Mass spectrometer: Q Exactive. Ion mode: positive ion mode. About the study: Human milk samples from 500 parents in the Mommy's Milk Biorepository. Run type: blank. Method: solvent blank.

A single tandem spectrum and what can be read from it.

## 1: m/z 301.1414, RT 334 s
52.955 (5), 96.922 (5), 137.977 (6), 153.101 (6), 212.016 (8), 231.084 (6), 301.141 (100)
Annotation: Tentative composition C16H22NaO4+. A better scan would help confirm this.
